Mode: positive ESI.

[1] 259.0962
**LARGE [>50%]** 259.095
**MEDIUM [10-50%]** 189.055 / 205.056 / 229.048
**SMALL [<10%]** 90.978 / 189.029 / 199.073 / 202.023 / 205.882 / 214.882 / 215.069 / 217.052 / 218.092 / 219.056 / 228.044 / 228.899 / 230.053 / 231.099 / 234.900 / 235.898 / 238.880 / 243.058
Best ion formula, uncertain: C15H15O4+. RT = 11.9 min

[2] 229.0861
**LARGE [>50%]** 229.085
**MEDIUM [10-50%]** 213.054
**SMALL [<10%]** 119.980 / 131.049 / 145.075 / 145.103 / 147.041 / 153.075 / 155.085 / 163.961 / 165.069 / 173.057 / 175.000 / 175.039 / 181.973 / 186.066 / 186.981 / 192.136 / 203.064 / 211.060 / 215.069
The ion is C14H13O3+. A better scan would help confirm this. RT = 11.9 min

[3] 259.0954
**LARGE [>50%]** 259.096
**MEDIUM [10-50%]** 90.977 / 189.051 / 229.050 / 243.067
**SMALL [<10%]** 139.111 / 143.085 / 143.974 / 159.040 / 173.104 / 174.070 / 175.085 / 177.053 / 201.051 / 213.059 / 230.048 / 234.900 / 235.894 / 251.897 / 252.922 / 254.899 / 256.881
The ion is C15H15O4+. A better scan would help confirm this. RT = 11.9 min

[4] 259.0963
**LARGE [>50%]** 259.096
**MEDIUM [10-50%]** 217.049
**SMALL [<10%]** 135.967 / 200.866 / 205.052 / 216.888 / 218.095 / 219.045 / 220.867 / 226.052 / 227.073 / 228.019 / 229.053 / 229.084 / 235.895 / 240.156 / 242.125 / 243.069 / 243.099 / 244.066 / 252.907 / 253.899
Best ion formula, uncertain: C15H15O4+. RT = 11.9 min

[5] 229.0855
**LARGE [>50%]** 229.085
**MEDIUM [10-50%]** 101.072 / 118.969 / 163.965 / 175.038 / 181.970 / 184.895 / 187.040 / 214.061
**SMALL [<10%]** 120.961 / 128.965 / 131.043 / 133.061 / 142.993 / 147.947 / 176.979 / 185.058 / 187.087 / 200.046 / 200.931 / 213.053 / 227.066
The ion is C14H13O3+. A better scan would help confirm this. RT = 11.9 min

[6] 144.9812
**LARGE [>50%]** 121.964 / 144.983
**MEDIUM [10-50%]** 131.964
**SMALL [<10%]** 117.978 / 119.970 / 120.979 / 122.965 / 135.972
Likely inorganic or metal-containing ion. Estimated probability 0.80. RT = 12.0 min

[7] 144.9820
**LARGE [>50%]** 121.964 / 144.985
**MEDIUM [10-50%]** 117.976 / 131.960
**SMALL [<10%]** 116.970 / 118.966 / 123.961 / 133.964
Likely inorganic or metal-containing ion. Estimated probability 0.80. RT = 12.0 min

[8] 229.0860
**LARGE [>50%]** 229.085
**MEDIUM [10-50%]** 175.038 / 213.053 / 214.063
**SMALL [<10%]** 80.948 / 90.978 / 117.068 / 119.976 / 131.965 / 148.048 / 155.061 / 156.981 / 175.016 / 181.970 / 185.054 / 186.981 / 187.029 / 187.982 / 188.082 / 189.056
The ion is C14H13O3+. A better scan would help confirm this. RT = 12.0 min

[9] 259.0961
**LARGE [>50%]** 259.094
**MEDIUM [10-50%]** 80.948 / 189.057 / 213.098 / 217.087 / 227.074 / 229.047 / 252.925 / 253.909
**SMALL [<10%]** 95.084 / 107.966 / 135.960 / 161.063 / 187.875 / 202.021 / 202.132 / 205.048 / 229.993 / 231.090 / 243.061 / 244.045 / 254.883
Best ion formula, uncertain: C15H15O4+. RT = 12.0 min

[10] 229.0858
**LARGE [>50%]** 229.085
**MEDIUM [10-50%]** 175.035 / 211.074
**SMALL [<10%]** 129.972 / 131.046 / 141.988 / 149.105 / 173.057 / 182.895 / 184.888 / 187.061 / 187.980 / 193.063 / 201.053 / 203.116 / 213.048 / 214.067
Likely formula C14H12O3 ([M+H]+, ion C14H13O3+). RT = 12.0 min

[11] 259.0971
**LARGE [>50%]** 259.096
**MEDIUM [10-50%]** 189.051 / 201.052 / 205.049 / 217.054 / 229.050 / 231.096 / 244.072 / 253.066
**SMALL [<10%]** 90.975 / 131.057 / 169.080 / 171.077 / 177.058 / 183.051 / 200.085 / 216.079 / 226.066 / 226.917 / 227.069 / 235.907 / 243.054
The ion is C15H15O4+. A better scan would help confirm this. RT = 12.0 min

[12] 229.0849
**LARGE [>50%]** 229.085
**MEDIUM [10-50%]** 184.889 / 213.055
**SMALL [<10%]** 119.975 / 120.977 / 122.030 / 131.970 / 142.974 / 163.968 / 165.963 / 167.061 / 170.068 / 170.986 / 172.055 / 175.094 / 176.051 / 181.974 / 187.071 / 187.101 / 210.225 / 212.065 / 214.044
The ion is C14H13O3+. A better scan would help confirm this. RT = 12.1 min

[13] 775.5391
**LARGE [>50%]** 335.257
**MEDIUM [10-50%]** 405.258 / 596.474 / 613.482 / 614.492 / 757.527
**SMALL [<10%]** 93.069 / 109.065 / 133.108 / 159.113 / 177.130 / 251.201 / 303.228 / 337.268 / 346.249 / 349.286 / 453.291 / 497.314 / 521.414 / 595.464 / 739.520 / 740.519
Precursor loses H2O to 757.527. RT = 12.1 min

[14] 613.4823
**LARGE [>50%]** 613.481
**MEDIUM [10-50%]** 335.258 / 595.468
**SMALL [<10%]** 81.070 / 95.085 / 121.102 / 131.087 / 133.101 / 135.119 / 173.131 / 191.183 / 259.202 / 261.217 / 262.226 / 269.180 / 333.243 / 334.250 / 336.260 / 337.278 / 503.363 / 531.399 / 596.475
The ion is C39H65O5+. RT = 12.1 min

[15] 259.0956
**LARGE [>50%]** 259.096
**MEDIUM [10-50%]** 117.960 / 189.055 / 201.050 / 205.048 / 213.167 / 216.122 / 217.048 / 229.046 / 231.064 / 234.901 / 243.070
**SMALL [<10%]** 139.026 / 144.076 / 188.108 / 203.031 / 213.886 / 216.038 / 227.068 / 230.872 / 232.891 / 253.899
The ion is C15H15O4+. A better scan would help confirm this. RT = 12.2 min

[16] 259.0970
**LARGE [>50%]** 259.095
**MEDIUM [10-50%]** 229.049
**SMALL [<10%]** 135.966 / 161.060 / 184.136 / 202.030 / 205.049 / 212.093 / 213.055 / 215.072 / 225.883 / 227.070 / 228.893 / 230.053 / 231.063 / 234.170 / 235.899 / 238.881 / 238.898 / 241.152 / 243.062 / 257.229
The ion is C15H15O4+. A better scan would help confirm this. RT = 12.2 min

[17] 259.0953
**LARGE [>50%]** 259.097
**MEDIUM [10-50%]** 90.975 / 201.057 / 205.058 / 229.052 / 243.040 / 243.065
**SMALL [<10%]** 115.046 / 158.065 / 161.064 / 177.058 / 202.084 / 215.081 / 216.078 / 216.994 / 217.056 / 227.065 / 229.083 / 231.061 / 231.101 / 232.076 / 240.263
The ion is C15H15O4+. A better scan would help confirm this. RT = 12.2 min

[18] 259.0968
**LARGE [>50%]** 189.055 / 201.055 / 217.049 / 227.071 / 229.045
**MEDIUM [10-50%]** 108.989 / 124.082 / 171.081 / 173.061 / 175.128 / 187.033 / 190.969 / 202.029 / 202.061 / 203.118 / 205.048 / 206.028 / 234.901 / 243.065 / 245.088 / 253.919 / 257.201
Precursor loses CH4O to 227.071, C3H6 to 217.049. RT = 12.3 min

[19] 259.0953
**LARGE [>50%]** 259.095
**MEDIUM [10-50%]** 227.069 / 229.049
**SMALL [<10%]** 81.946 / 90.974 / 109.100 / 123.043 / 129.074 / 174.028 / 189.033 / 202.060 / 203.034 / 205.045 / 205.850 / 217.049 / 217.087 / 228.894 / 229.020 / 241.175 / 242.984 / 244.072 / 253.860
The ion is C15H15O4+. A better scan would help confirm this. RT = 12.3 min

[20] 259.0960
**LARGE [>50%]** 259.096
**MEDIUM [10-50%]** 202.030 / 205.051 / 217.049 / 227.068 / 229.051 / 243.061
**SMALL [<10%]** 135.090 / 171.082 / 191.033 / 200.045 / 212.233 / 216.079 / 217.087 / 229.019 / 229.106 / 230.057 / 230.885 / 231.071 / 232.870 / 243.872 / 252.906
Best ion formula, uncertain: C15H15O4+. RT = 12.3 min

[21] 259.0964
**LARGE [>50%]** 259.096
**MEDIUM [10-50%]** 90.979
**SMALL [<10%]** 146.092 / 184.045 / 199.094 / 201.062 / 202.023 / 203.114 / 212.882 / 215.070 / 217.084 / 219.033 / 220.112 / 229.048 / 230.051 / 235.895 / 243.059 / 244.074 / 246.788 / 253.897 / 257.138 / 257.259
The ion is C15H15O4+. A better scan would help confirm this. RT = 12.4 min

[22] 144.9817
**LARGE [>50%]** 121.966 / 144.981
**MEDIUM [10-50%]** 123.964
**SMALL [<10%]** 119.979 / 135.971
Likely inorganic or metal-containing ion. Estimated probability 0.80. RT = 12.5 min

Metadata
Source: Citrus sinensis
Mass spectrometer: maXis 4G
Preparation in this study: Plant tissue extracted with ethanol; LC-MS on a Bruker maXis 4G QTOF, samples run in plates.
This injection: strain: Hamlin; material: Budwood
Dataset: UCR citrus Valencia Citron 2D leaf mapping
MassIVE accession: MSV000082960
